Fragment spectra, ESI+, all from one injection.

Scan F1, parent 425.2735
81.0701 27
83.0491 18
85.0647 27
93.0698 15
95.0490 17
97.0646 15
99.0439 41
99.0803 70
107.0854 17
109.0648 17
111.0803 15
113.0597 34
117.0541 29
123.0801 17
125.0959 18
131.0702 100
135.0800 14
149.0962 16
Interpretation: Ion formula probably C20H41O9+. Another ion of the same compound would help confirm this. Estimated probability 0.76. Retention time: 3.8 min.
Assigned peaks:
  149.0962 = C10H13O+
  135.0800 = C9H11O+
  131.0702 = C6H11O3+
  125.0959 = C8H13O+
  123.0801 = C8H11O+
  117.0541 = C5H9O3+
  113.0597 = C6H9O2+
  111.0803 = C7H11O+
  109.0648 = C7H9O+
  107.0854 = C8H11+
  99.0803 = C6H11O+
  99.0439 = C5H7O2+
  97.0646 = C6H9O+
  95.0490 = C6H7O+
  93.0698 = C7H9+
  85.0647 = C5H9O+
  83.0491 = C5H7O+
  81.0701 = C6H9+

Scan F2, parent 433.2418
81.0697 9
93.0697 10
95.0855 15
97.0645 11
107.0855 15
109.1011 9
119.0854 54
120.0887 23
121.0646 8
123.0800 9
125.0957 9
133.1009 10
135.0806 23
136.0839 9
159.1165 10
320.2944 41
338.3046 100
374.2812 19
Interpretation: Small ions: 159.1165 C12H15+, 135.0806 C9H11O+, 133.1009 C10H13+, 121.0646 C8H9O+, 119.0854 C9H11+, 109.1011 C8H13+, 107.0855 C8H11+, 95.0855 C7H11+, 93.0697 C7H9+, 81.0697 C6H9+. No confident formula. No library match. Retention time: 5.2 min.

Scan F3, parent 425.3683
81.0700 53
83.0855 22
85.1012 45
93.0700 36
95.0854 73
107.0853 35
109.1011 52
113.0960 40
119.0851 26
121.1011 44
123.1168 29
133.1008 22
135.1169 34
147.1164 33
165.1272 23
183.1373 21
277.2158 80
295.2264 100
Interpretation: Small ions: 165.1272 C11H17O+, 147.1164 C11H15+, 135.1169 C10H15+, 133.1008 C10H13+, 123.1168 C9H15+, 121.1011 C9H13+, 119.0851 C9H11+, 113.0960 C7H13O+, 109.1011 C8H13+, 107.0853 C8H11+, 95.0854 C7H11+, 93.0700 C7H9+, 85.1012 C6H13+, 83.0855 C6H11+, 81.0700 C6H9+. No confident formula. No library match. Retention time: 7.7 min.

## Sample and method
Source given for the study: Homo sapiens
MS platform: Q Exactive
Setting: house
Material: surface swab
Extract: ethanol
Data set: Homechem LCMS data
Repository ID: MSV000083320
